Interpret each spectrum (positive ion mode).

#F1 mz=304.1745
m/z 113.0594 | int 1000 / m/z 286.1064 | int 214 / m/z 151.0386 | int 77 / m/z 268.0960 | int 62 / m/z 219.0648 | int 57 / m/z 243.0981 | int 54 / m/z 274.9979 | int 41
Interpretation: Likely formula C14H22O6 ([M+NH4]+, ion C14H26NO6+). (p = 0.78). Elutes at 3.6 min.
Candidates for C14H22O6 [M+NH4]+, with the chance of each: C=C(C)C(=O)OCCOCCOCCOC(=O)C(=C)C (0.48); none of these (0.52)
Peak formulas, by exact mass: 113.0594 C6H9O2+; 151.0386 C8H7O3+

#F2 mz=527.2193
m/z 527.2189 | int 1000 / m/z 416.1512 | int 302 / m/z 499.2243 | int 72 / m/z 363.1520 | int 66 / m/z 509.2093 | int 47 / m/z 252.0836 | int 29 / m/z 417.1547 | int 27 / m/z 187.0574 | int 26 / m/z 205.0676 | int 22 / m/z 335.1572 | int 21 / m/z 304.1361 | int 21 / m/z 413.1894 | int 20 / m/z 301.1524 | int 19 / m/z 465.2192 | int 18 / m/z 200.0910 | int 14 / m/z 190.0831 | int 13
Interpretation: Best ion formula, uncertain: C22H36N2NaO11+. (p = 0.51). Elutes at 3.7 min.
Peak formulas, by exact mass: 187.0574 C6H12NaO5+; 190.0831 C9H13NNaO2+; 200.0910 C9H14NO4+; 205.0676 C6H14NaO6+; 252.0836 C10H15NNaO5+; 301.1524 C15H22N2NaO3+; 304.1361 C11H23NNaO7+; 335.1572 C15H24N2NaO5+; 363.1520 C16H24N2NaO6+; 416.1512 C16H27NNaO10+; 465.2192 C21H34N2NaO8+; 499.2243 C21H36N2NaO10+; 509.2093 C22H34N2NaO10+; 527.2189 precursor

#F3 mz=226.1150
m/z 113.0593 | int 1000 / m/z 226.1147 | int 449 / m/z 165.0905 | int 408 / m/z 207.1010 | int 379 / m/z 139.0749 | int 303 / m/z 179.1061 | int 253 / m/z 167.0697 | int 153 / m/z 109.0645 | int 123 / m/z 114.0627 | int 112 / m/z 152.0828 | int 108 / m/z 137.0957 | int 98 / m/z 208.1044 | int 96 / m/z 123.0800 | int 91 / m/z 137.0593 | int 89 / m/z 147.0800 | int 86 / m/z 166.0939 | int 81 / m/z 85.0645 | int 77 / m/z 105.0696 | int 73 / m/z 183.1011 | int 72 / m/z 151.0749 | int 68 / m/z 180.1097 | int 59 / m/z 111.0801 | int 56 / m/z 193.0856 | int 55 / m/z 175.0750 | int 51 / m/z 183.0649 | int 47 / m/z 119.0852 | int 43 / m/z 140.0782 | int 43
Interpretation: Likely formula C12H16O4 ([M+H]+, ion C12H17O4+). What was isolated is the M+1 isotope of that ion. (p = 0.90). Elutes at 3.7 min.

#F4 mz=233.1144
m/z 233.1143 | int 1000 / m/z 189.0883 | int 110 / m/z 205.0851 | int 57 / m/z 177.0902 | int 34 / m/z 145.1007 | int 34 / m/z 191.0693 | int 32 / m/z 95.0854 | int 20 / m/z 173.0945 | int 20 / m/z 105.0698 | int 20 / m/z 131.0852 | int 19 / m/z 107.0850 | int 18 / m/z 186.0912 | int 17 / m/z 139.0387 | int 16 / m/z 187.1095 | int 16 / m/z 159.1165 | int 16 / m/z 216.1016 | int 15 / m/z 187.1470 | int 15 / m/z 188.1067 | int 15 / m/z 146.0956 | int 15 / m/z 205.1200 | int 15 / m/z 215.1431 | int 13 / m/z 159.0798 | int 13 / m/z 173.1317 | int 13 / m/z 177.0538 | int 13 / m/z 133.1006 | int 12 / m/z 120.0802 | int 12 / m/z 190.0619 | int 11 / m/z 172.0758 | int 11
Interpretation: Losses from the precursor: CO to 205.1200, CH2O2 to 187.1095, C2H4O2 to 173.0945. Small ions: 173.1317 C13H17+, 139.0387 C7H7O3+, 133.1006 C10H13+, 107.0850 C8H11+, 105.0698 C8H9+, 95.0854 C7H11+. Elutes at 3.7 min.

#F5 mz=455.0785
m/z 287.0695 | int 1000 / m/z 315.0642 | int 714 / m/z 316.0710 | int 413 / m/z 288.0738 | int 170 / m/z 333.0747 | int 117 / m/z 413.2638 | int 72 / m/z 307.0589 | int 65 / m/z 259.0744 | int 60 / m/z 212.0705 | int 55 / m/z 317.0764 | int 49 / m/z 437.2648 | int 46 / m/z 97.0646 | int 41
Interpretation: Unassigned. Elutes at 3.7 min.

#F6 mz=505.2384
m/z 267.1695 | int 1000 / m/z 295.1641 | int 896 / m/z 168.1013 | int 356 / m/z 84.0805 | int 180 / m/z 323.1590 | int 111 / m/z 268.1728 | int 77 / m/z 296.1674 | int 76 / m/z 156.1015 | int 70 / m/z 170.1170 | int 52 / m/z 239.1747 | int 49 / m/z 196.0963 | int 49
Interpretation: Formula candidates: C23H41N2O6S2+ (98% of fragment height). The first would be C23H40N2O6S2 as [M+H]+. Assuming C23H41N2O6S2+: fragments: 295.1641 C15H23N2O4+, 267.1695 C14H23N2O3+, 239.1747 C13H23N2O2+, 196.0963 C10H14NO3+, 170.1170 C9H16NO2+, 168.1013 C9H14NO2+, 156.1015 C8H14NO2+, 84.0805 C5H10N+. Elutes at 3.7 min.

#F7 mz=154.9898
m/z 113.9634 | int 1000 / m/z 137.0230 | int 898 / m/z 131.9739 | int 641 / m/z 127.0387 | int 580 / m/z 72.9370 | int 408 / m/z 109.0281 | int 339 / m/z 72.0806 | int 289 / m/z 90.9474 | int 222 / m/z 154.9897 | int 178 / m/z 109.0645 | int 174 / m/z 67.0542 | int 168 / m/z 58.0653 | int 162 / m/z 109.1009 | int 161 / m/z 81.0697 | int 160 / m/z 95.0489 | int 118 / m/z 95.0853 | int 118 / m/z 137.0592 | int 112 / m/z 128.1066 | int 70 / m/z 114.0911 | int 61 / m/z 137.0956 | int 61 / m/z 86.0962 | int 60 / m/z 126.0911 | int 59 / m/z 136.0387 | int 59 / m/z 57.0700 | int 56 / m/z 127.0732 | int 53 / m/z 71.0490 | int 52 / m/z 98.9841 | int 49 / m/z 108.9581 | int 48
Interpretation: Likely iron adduct ion: FeC4H7N2O+. (p = 0.93). Elutes at 3.7 min.

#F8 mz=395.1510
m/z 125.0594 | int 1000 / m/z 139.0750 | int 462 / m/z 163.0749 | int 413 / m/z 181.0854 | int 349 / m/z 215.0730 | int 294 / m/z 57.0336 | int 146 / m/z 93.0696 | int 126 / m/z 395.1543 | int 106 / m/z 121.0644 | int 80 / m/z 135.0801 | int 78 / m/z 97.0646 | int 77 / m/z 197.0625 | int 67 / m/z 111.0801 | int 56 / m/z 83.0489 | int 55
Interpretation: Best ion formula, uncertain: C20H27O6S+. Another ion of the same compound would help confirm this. (p = 0.74). Elutes at 3.7 min.
Peak formulas, by exact mass: 57.0336 C3H5O+; 83.0489 C5H7O+; 93.0696 C7H9+; 97.0646 C6H9O+; 111.0801 C7H11O+; 121.0644 C8H9O+; 125.0594 C7H9O2+; 135.0801 C9H11O+; 139.0750 C8H11O2+; 163.0749 C10H11O2+; 181.0854 C10H13O3+; 197.0625 C10H13O2S+; 215.0730 C10H15O3S+; 395.1543 precursor

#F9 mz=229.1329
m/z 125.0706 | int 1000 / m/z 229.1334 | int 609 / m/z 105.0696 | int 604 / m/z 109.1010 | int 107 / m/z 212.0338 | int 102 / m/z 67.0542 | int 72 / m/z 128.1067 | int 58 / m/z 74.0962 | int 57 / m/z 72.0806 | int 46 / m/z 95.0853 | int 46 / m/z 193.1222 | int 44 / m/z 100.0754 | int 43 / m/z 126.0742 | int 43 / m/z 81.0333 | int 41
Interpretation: Likely formula C14H16N2O ([M+H]+, ion C14H17N2O+). (p = 0.83). Elutes at 3.8 min.
Peak formulas, by exact mass: 67.0542 C5H7+; 72.0806 C4H10N+; 74.0962 C4H12N+; 81.0333 C5H5O+; 95.0853 C7H11+; 100.0754 C5H10NO+; 105.0696 C8H9+; 109.1010 C8H13+; 125.0706 C6H9N2O+; 229.1334 precursor

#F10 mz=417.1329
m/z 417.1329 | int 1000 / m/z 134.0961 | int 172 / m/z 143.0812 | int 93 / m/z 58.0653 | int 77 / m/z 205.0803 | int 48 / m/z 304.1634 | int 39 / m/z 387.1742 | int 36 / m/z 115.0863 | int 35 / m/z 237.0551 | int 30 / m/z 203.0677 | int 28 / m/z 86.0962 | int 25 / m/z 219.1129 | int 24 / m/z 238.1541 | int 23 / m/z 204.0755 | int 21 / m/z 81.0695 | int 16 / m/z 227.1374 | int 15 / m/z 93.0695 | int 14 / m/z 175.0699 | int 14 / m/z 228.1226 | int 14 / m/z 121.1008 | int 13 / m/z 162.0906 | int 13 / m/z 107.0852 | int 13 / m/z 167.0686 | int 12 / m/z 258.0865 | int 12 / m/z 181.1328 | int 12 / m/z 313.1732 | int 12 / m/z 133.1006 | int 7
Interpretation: Small ions: 143.0812 C6H11N2O2+, 134.0961 C9H12N+, 115.0863 C5H11N2O+, 107.0852 C8H11+, 93.0695 C7H9+, 86.0962 C5H12N+, 81.0695 C6H9+, 58.0653 C3H8N+. Formula candidates: C18H21N6O4S+ (95% of fragment height). Elutes at 3.8 min.

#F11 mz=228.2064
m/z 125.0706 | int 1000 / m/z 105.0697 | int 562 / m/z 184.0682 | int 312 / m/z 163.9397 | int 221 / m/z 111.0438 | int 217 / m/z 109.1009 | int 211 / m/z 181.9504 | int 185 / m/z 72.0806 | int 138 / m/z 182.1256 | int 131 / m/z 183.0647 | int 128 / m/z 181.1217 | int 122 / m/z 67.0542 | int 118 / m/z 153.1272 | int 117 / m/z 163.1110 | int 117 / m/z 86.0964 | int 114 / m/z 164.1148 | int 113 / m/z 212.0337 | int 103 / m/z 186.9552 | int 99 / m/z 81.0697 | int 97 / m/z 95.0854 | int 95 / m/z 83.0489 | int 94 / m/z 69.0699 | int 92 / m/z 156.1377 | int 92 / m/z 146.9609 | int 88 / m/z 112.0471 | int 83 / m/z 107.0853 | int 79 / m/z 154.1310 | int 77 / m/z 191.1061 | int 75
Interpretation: Best ion formula, uncertain: C12H26N3O+. The call may need more than this one scan. (p = 0.80). Elutes at 3.8 min.
Peak formulas, by exact mass: 67.0542 C5H7+; 69.0699 C5H9+; 72.0806 C4H10N+; 81.0697 C6H9+; 83.0489 C5H7O+; 86.0964 C5H12N+; 95.0854 C7H11+; 105.0697 C8H9+; 107.0853 C8H11+; 109.1009 C8H13+; 125.0706 C6H9N2O+; 153.1272 C10H17O+; 156.1377 C9H18NO+

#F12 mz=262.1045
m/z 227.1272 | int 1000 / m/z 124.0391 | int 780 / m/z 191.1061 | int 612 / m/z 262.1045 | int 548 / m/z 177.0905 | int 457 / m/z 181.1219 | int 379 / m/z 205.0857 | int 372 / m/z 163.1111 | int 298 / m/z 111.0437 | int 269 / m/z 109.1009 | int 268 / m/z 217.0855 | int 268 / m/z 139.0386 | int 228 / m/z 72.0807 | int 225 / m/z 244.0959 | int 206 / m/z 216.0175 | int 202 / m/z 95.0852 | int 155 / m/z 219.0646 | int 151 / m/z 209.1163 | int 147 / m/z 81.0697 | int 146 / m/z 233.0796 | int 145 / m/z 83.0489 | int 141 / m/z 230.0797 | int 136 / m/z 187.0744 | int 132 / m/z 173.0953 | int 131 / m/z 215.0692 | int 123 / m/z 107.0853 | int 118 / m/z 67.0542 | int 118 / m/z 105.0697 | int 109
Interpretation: Best ion formula, uncertain: C12H17NNaO4+. A better scan would help confirm this. (p = 0.81). Elutes at 3.8 min.
Candidates for C12H17NO4 [M+Na]+, with the chance of each: Methyldopate, CCOC(=O)C(C)(N)Cc1ccc(O)c(O)c1 (0.19); none of these (0.81)
Peak formulas, by exact mass: 67.0542 C5H7+; 72.0807 C4H10N+; 81.0697 C6H9+; 83.0489 C5H7O+; 95.0852 C7H11+; 105.0697 C8H9+; 107.0853 C8H11+; 109.1009 C8H13+; 111.0437 C6H7O2+; 124.0391 C6H6NO2+; 139.0386 C7H7O3+; 163.1111 C11H15O+; 173.0953 C12H13O+; 177.0905 C11H13O2+; 181.1219 C11H17O2+; 187.0744 C12H11O2+; 191.1061 C12H15O2+; 205.0857 C12H13O3+; 209.1163 C12H17O3+; 262.1045 precursor

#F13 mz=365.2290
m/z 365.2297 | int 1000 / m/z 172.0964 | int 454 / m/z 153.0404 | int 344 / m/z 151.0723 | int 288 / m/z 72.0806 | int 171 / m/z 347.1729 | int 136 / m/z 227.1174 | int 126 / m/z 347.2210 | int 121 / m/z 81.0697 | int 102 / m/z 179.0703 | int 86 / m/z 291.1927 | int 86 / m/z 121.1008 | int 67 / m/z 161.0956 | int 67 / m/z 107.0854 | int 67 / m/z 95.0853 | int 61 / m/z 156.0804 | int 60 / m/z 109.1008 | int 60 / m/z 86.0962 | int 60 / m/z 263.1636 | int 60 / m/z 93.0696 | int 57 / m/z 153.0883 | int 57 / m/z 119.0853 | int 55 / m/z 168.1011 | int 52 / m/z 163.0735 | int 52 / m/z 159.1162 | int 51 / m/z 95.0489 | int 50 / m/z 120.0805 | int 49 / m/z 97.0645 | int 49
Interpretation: Small ions: 172.0964 C8H14NO3+, 159.1162 C12H15+, 156.0804 C11H10N+, 120.0805 C8H10N+, 119.0853 C9H11+, 109.1008 C8H13+, 107.0854 C8H11+, 97.0645 C6H9O+, 95.0853 C7H11+, 95.0489 C6H7O+, 93.0696 C7H9+, 86.0962 C5H12N+, 81.0697 C6H9+, 72.0806 C4H10N+. Elutes at 3.8 min.

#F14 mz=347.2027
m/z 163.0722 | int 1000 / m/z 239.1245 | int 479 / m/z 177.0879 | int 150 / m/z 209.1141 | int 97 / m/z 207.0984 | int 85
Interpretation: Tentatively COCNc1nc(N(COC)COC)nc(N(COC)COC)n1 (C13H26N6O5, [M+H]+). (p = 0.69). Elutes at 3.8 min.
Candidates for C13H26N6O5 [M+H]+, with the chance of each: COCNc1nc(N(COC)COC)nc(N(COC)COC)n1 (0.69); none of these (0.31)
Peak formulas, by exact mass: 163.0722 C6H7N6+; 177.0879 C7H9N6+

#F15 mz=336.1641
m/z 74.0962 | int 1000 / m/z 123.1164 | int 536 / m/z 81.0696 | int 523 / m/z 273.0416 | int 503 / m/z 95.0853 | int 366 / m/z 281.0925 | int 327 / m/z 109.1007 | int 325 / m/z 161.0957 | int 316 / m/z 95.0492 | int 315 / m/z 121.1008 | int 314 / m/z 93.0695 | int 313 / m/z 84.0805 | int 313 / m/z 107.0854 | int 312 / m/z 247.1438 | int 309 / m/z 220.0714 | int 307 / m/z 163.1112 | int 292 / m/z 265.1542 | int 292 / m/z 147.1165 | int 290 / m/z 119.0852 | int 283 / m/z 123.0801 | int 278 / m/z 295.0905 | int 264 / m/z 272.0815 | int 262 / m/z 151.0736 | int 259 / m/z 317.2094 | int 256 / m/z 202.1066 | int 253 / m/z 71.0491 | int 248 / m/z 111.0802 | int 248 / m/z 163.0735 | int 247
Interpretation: Best ion formula, uncertain: C14H26NO8+. (p = 0.58). Elutes at 3.8 min.
Peak formulas, by exact mass: 71.0491 C4H7O+; 74.0962 C4H12N+; 81.0696 C6H9+; 84.0805 C5H10N+; 93.0695 C7H9+; 95.0492 C6H7O+; 95.0853 C7H11+; 107.0854 C8H11+; 109.1007 C8H13+; 111.0802 C7H11O+; 119.0852 C9H11+; 123.0801 C8H11O+; 123.1164 C9H15+; 147.1165 C11H15+; 161.0957 C11H13O+; 163.1112 C11H15O+; 202.1066 C9H16NO4+; 220.0714 C12H12O4+•

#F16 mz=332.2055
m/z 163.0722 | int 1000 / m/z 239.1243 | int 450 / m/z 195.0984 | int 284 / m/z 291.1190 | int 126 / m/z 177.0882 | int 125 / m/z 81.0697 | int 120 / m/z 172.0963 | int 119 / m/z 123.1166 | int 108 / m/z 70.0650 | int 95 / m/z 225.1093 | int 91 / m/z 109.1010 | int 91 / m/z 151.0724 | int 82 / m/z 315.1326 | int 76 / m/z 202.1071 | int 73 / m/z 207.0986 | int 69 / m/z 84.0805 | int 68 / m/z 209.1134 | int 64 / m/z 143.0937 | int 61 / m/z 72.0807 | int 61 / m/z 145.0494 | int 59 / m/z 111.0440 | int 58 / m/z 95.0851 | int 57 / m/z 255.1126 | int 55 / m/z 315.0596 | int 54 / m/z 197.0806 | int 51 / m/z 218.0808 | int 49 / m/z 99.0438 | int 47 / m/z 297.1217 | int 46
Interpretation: Best ion formula, uncertain: C16H30NO6+. A better scan would help confirm this. Much of the strong signal is not assigned to this ion. Elutes at 3.8 min.

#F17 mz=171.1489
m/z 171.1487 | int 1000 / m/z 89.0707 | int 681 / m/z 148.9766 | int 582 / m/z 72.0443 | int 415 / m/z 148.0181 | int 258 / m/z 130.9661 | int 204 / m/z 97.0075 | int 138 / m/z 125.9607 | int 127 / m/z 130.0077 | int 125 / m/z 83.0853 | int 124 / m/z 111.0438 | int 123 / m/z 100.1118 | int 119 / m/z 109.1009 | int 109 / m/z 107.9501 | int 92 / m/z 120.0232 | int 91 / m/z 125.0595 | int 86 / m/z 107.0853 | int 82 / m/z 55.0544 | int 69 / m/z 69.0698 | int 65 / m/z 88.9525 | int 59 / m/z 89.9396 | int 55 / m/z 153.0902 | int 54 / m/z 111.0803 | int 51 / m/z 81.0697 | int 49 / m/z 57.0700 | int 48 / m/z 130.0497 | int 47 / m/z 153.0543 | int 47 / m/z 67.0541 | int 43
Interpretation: Likely formula C9H18N2O ([M+H]+, ion C9H19N2O+). Elutes at 3.8 min.

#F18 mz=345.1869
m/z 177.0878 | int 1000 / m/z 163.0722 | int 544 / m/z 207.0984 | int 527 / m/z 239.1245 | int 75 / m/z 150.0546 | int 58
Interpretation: Best ion formula, uncertain: C15H30NaO7+. Another ion of the same compound would help confirm this. (p = 0.52). Elutes at 3.9 min.
Peak formulas, by exact mass: 239.1245 C11H20NaO4+

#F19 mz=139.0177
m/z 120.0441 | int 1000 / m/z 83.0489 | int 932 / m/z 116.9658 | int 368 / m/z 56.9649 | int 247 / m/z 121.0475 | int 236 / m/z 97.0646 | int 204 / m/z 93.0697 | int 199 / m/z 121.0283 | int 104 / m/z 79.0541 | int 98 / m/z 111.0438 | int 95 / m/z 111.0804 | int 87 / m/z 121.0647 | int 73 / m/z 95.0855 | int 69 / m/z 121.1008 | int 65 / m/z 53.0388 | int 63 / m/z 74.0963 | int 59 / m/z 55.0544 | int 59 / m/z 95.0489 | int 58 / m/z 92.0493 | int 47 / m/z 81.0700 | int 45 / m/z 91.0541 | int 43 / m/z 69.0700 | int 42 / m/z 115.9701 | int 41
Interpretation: Likely calcium adduct ion: CaC4H7N2O+. A better scan would help confirm this. (p = 0.77). Elutes at 3.9 min.

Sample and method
Sample origin: Alternaria
Instrument: Q Exactive
This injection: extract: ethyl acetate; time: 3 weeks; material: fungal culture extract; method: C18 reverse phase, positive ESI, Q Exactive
Project: Chemical and Genetic Fungal Diversity
Keywords: LCMS, ALTERNARIA
